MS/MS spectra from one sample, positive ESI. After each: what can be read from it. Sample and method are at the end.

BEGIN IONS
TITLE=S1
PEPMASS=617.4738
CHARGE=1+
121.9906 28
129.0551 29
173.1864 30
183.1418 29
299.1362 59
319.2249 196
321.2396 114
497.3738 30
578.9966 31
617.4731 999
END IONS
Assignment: Best ion formula, uncertain: C36H66NaO6+. Eluted at 9.0 min.
Assigned peaks: 617.4731: C36H66NaO6+ precursor | 321.2396: C18H34NaO3+ | 319.2249: C18H32NaO3+ | 129.0551: C6H9O3+

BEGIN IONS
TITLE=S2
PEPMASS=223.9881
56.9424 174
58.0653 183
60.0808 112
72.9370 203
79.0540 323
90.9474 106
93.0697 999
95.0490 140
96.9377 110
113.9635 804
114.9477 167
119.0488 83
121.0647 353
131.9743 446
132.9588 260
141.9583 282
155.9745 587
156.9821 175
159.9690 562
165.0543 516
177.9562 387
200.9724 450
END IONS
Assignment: Likely inorganic or metal-containing ion. Eluted at 9.0 min.

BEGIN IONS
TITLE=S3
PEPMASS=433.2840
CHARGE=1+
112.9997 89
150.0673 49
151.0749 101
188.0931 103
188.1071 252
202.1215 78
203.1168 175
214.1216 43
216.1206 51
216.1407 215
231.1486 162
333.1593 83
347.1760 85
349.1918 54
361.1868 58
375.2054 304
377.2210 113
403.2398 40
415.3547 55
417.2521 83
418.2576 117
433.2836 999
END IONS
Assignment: Likely CCOc1ccc2c(c1)C(C)=CC(C)(C)N2c1cc(OCC)cc2c1NC(C)(C)C=C2C (C28H36N2O2, [M+H]+). Eluted at 9.0 min.
Ranked candidates for C28H36N2O2 [M+H]+: CCOc1ccc2c(c1)C(C)=CC(C)(C)N2c1cc(OCC)cc2c1NC(C)(C)C=C2C 78% | none of these 22%
Assigned peaks: 433.2836: C28H37N2O2+ precursor | 417.2521: C27H33N2O2+ (loss of CH4) | 377.2210: C24H29N2O2+ (loss of C4H8) | 375.2054: C24H27N2O2+ (loss of C4H10) | 349.1918: C22H25N2O2+ (loss of C6H12) | 347.1760: C22H23N2O2+ (loss of C6H14) | 333.1593: C21H21N2O2+ (loss of C7H16) | 231.1486: C14H19N2O+ | 214.1216: C14H16NO+ | 203.1168: C12H15N2O+ | 202.1215: C13H16NO+ | 188.1071: C12H14NO+ | 151.0749: C9H11O2+ | 150.0673: C9H10O2+•

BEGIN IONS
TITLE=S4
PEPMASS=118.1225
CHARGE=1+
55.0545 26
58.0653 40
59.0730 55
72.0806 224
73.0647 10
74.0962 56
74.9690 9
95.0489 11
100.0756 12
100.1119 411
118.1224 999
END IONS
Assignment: Likely N,N-Diethylethanolamine, CCN(CC)CCO (C6H15NO, [M+H]+). Eluted at 9.0 min.
Ranked candidates for C6H15NO [M+H]+: N,N-Diethylethanolamine, CCN(CC)CCO 89% | none of these 11%
Assigned peaks: 118.1224: C6H16NO+ precursor | 100.1119: C6H14N+ (loss of H2O) | 74.0962: C4H12N+ (loss of C2H4O) | 72.0806: C4H10N+ (loss of C2H6O) | 58.0653: C3H8N+ (loss of C3H8O) | 55.0545: C4H7+ (loss of C2H9NO)

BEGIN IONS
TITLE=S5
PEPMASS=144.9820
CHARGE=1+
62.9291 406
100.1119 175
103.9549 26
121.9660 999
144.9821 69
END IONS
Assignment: Likely inorganic or metal-containing ion. Eluted at 9.0 min.

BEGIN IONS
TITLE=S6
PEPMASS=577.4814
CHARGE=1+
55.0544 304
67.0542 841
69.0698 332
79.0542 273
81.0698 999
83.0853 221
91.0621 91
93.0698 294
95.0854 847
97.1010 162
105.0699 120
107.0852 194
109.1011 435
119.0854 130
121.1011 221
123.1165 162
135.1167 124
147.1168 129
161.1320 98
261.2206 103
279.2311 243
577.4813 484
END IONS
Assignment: Ion formula C36H65O5+; adduct and structure open. A better scan would help confirm this. Eluted at 9.0 min.
Assigned peaks: 577.4813: C36H65O5+ precursor | 279.2311: C18H31O2+ | 261.2206: C18H29O+ | 161.1320: C12H17+ | 147.1168: C11H15+ | 135.1167: C10H15+ | 123.1165: C9H15+ | 121.1011: C9H13+ | 119.0854: C9H11+ | 109.1011: C8H13+ | 107.0852: C8H11+ | 105.0699: C8H9+ | 97.1010: C7H13+ | 95.0854: C7H11+ | 93.0698: C7H9+ | 83.0853: C6H11+ | 81.0698: C6H9+ | 79.0542: C6H7+ | 69.0698: C5H9+ | 67.0542: C5H7+ | 55.0544: C4H7+

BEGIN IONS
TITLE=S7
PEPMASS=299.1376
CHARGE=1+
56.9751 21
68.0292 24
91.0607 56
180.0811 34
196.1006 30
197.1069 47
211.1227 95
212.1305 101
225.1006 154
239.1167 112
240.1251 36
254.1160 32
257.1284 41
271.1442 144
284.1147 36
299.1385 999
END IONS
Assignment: Likely formula C17H18N2O3 ([M+H]+, ion C17H19N2O3+). Eluted at 9.0 min.
Assigned peaks: 299.1385: C17H19N2O3+ precursor | 284.1147: C16H16N2O3+• | 271.1442: C16H19N2O2+ (loss of CO) | 257.1284: C15H17N2O2+ (loss of C2H2O) | 240.1251: C15H16N2O+• | 239.1167: C15H15N2O+ (loss of C2H4O2) | 212.1305: C14H16N2+• | 211.1227: C14H15N2+ (loss of C3H4O3) | 197.1069: C13H13N2+ (loss of C4H6O3) | 180.0811: C13H10N+ (loss of C4H9NO3)

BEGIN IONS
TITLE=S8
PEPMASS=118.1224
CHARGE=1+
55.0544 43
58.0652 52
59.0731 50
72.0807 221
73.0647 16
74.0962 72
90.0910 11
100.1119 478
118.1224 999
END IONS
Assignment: Likely N,N-Diethylethanolamine, CCN(CC)CCO (C6H15NO, [M+H]+). Eluted at 9.0 min.
Ranked candidates for C6H15NO [M+H]+: N,N-Diethylethanolamine, CCN(CC)CCO 89% | none of these 11%
Assigned peaks: 118.1224: C6H16NO+ precursor | 100.1119: C6H14N+ (loss of H2O) | 74.0962: C4H12N+ (loss of C2H4O) | 72.0807: C4H10N+ (loss of C2H6O) | 58.0652: C3H8N+ (loss of C3H8O) | 55.0544: C4H7+ (loss of C2H9NO)

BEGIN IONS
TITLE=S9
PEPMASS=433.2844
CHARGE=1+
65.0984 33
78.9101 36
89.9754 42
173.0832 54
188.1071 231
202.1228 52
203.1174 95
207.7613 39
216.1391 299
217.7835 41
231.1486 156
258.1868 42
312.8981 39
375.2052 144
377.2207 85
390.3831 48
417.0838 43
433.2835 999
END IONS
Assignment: Ion formula C28H37N2O2+; adduct and structure open. A better scan would help confirm this. Eluted at 9.0 min.
Assigned peaks: 433.2835: C28H37N2O2+ precursor | 377.2207: C24H29N2O2+ (loss of C4H8) | 375.2052: C24H27N2O2+ (loss of C4H10) | 231.1486: C14H19N2O+ | 203.1174: C12H15N2O+ | 202.1228: C13H16NO+ | 188.1071: C12H14NO+ | 173.0832: C11H11NO+•

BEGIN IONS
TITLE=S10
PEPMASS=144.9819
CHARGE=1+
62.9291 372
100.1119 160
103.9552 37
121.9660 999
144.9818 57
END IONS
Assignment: Likely inorganic or metal-containing ion. Eluted at 9.1 min.

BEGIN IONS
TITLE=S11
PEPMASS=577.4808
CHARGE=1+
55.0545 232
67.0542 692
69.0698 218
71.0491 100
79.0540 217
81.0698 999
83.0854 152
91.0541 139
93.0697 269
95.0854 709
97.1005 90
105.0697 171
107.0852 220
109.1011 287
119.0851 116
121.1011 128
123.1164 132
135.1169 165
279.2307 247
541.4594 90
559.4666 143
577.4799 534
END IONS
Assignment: Best ion formula, uncertain: C36H65O5+. A better scan would help confirm this. Eluted at 9.1 min.
Assigned peaks: 577.4799: C36H65O5+ precursor | 541.4594: C36H61O3+ (loss of 2 H2O) | 279.2307: C18H31O2+ | 135.1169: C10H15+ | 123.1164: C9H15+ | 121.1011: C9H13+ | 119.0851: C9H11+ | 109.1011: C8H13+ | 107.0852: C8H11+ | 105.0697: C8H9+ | 97.1005: C7H13+ | 95.0854: C7H11+ | 93.0697: C7H9+ | 91.0541: C7H7+ | 83.0854: C6H11+ | 81.0698: C6H9+ | 79.0540: C6H7+ | 71.0491: C4H7O+ | 69.0698: C5H9+ | 67.0542: C5H7+ | 55.0545: C4H7+

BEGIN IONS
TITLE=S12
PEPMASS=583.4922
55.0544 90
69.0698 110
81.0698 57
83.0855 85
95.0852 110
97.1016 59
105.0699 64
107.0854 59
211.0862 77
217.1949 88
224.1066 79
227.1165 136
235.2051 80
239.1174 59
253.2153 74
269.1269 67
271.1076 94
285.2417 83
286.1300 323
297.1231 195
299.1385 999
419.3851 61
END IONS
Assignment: Low-mass fragments fit 107.0854 C8H11+, 105.0699 C8H9+, 97.1016 C7H13+, 95.0852 C7H11+, 83.0855 C6H11+, 81.0698 C6H9+, 69.0698 C5H9+, 55.0544 C4H7+. Eluted at 9.1 min.

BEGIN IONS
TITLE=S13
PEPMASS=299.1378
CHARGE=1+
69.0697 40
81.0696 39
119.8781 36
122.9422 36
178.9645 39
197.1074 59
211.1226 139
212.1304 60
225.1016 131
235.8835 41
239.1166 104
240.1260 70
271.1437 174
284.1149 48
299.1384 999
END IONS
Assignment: Likely formula C17H18N2O3 ([M+H]+, ion C17H19N2O3+). Eluted at 9.1 min.
Assigned peaks: 299.1384: C17H19N2O3+ precursor | 284.1149: C16H16N2O3+• | 271.1437: C16H19N2O2+ (loss of CO) | 240.1260: C15H16N2O+• | 239.1166: C15H15N2O+ (loss of C2H4O2) | 225.1016: C14H13N2O+ (loss of C3H6O2) | 212.1304: C14H16N2+• | 211.1226: C14H15N2+ (loss of C3H4O3) | 197.1074: C13H13N2+ (loss of C4H6O3) | 81.0696: C6H9+ | 69.0697: C5H9+

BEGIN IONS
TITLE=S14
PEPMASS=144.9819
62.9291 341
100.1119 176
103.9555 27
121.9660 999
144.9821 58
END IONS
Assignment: Likely inorganic or metal-containing ion. Eluted at 9.1 min.

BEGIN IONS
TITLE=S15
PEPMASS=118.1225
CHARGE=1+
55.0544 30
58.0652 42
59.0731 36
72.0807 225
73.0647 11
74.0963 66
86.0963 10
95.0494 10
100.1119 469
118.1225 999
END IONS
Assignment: Likely N,N-Diethylethanolamine, CCN(CC)CCO (C6H15NO, [M+H]+). Likely class: Organonitrogen compounds. Eluted at 9.1 min.
Ranked candidates for C6H15NO [M+H]+: N,N-Diethylethanolamine, CCN(CC)CCO 89% | none of these 11%
Assigned peaks: 118.1225: C6H16NO+ precursor | 100.1119: C6H14N+ (loss of H2O) | 74.0963: C4H12N+ (loss of C2H4O) | 72.0807: C4H10N+ (loss of C2H6O) | 58.0652: C3H8N+ (loss of C3H8O) | 55.0544: C4H7+ (loss of C2H9NO)

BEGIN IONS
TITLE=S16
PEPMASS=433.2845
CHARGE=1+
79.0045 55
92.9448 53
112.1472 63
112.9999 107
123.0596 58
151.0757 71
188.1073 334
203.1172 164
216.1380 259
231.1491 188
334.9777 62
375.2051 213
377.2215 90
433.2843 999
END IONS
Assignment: Likely CCOc1ccc2c(c1)C(C)=CC(C)(C)N2c1cc(OCC)cc2c1NC(C)(C)C=C2C (C28H36N2O2, [M+H]+). Likely class: Quinolines and derivatives. Eluted at 9.1 min.
Ranked candidates for C28H36N2O2 [M+H]+: CCOc1ccc2c(c1)C(C)=CC(C)(C)N2c1cc(OCC)cc2c1NC(C)(C)C=C2C 75% | none of these 25%
Assigned peaks: 433.2843: C28H37N2O2+ precursor | 377.2215: C24H29N2O2+ (loss of C4H8) | 375.2051: C24H27N2O2+ (loss of C4H10) | 231.1491: C14H19N2O+ | 216.1380: C14H18NO+ | 203.1172: C12H15N2O+ | 188.1073: C12H14NO+ | 151.0757: C9H11O2+ | 79.0045: C4HNO+•

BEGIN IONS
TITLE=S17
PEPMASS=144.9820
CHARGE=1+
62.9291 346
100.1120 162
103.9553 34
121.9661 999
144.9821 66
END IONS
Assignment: Likely inorganic or metal-containing ion. Eluted at 9.2 min.

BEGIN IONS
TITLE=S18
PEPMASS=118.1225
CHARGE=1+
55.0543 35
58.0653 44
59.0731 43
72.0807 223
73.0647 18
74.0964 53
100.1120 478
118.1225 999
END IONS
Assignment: Likely N,N-Diethylethanolamine, CCN(CC)CCO (C6H15NO, [M+H]+). Eluted at 9.2 min.
Ranked candidates for C6H15NO [M+H]+: N,N-Diethylethanolamine, CCN(CC)CCO 89% | none of these 11%
Assigned peaks: 118.1225: C6H16NO+ precursor | 100.1120: C6H14N+ (loss of H2O) | 74.0964: C4H12N+ (loss of C2H4O) | 72.0807: C4H10N+ (loss of C2H6O) | 58.0653: C3H8N+ (loss of C3H8O) | 55.0543: C4H7+ (loss of C2H9NO)

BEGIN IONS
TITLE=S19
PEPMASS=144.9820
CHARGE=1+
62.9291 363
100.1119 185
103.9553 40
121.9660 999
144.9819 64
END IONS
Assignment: Likely inorganic or metal-containing ion. Eluted at 9.2 min.

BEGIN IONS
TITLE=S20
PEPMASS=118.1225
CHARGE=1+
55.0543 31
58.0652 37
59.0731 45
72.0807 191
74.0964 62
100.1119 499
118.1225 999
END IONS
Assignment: Likely N,N-Diethylethanolamine, CCN(CC)CCO (C6H15NO, [M+H]+). Eluted at 9.2 min.
Ranked candidates for C6H15NO [M+H]+: N,N-Diethylethanolamine, CCN(CC)CCO 89% | none of these 11%
Assigned peaks: 118.1225: C6H16NO+ precursor | 100.1119: C6H14N+ (loss of H2O) | 74.0964: C4H12N+ (loss of C2H4O) | 72.0807: C4H10N+ (loss of C2H6O) | 58.0652: C3H8N+ (loss of C3H8O) | 55.0543: C4H7+ (loss of C2H9NO)

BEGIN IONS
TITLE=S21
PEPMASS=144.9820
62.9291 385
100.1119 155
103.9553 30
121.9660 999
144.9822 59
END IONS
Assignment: Likely inorganic or metal-containing ion. Eluted at 9.3 min.

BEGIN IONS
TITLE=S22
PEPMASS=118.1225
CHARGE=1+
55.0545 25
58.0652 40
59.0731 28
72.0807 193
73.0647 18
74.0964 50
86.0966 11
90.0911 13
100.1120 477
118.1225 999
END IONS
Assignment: Likely N,N-Diethylethanolamine, CCN(CC)CCO (C6H15NO, [M+H]+). Eluted at 9.4 min.
Ranked candidates for C6H15NO [M+H]+: N,N-Diethylethanolamine, CCN(CC)CCO 89% | none of these 11%
Assigned peaks: 118.1225: C6H16NO+ precursor | 100.1120: C6H14N+ (loss of H2O) | 74.0964: C4H12N+ (loss of C2H4O) | 72.0807: C4H10N+ (loss of C2H6O) | 58.0652: C3H8N+ (loss of C3H8O) | 55.0545: C4H7+ (loss of C2H9NO)

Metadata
Species: Mus musculus
Acquired on: Q Exactive
Preparation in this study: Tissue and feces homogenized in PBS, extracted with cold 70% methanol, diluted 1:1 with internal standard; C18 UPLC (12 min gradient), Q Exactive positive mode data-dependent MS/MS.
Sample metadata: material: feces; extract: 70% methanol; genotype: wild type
Study: BAAT knockout mouse metabolome
Accession: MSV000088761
